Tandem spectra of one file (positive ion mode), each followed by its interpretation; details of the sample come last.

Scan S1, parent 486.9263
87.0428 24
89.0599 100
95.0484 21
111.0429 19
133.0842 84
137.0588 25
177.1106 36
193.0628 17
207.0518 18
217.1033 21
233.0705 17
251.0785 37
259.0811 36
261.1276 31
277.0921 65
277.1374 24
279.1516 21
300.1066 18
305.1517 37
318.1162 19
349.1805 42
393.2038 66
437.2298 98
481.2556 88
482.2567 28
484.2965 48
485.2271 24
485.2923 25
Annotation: By mass alone: 89.0599 C4H9O2+, 87.0428 C4H7O2+. Formula: undetermined. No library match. Eluted at 4.0 min.

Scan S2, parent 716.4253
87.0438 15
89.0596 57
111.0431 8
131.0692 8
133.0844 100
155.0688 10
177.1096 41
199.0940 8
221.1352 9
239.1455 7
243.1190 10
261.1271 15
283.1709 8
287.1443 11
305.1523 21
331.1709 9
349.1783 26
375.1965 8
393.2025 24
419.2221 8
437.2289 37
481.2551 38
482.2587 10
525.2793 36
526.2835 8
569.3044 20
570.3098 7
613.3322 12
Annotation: By mass alone: 89.0596 C4H9O2+, 87.0438 C4H7O2+. Formula: undetermined. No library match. Eluted at 4.0 min.

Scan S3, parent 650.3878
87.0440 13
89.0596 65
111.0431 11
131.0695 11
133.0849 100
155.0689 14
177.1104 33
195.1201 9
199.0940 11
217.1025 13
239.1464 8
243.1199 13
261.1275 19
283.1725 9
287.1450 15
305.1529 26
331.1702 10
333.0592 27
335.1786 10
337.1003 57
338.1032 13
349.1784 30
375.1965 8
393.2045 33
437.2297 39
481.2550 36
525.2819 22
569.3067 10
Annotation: By mass alone: 89.0596 C4H9O2+, 87.0440 C4H7O2+. Formula: undetermined. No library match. Eluted at 3.9 min.

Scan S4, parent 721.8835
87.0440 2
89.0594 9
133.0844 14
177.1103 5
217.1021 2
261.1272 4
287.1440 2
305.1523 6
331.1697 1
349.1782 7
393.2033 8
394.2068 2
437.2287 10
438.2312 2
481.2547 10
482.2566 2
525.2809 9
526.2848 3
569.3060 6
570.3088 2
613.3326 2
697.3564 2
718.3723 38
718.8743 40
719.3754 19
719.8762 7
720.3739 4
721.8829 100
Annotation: By mass alone: 89.0594 C4H9O2+, 87.0440 C4H7O2+. Formula: undetermined. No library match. Eluted at 4.0 min.

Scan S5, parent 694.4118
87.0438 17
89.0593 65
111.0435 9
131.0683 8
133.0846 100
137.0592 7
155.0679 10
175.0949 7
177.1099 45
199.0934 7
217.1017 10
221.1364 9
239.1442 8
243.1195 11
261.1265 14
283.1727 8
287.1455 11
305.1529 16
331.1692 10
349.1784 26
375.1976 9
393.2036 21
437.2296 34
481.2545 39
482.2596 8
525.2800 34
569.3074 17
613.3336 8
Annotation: By mass alone: 89.0593 C4H9O2+, 87.0438 C4H7O2+. Formula: undetermined. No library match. Eluted at 3.9 min.

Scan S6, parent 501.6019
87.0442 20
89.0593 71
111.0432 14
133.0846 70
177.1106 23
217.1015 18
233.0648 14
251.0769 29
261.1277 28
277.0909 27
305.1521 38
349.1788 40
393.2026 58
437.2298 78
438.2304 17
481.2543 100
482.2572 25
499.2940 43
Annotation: By mass alone: 89.0593 C4H9O2+, 87.0442 C4H7O2+. Formula: undetermined. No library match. Eluted at 4.0 min.

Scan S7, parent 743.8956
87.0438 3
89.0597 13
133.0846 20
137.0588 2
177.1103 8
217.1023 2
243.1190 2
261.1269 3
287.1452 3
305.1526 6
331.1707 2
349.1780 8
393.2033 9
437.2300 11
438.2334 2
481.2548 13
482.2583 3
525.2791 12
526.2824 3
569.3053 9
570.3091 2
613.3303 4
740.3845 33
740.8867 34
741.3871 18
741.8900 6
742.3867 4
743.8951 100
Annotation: By mass alone: 89.0597 C4H9O2+, 87.0438 C4H7O2+. Formula: undetermined. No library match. Eluted at 4.0 min.

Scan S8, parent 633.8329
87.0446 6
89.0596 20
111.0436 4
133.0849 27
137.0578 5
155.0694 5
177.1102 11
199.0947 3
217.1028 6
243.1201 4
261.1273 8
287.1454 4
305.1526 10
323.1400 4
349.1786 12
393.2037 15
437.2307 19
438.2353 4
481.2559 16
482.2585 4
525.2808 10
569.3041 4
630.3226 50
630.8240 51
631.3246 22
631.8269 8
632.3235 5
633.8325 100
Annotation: By mass alone: 89.0596 C4H9O2+, 87.0446 C4H7O2+. Formula: undetermined. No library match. Eluted at 3.8 min.

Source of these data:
Organism: Homo sapiens
Instrument: impact
Study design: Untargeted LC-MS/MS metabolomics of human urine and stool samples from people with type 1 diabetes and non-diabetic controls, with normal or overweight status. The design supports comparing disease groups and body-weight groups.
Run details: method: C18 RP-UHPLC, positive mode, Bruker Maxis Impact; material: Stool
Dataset: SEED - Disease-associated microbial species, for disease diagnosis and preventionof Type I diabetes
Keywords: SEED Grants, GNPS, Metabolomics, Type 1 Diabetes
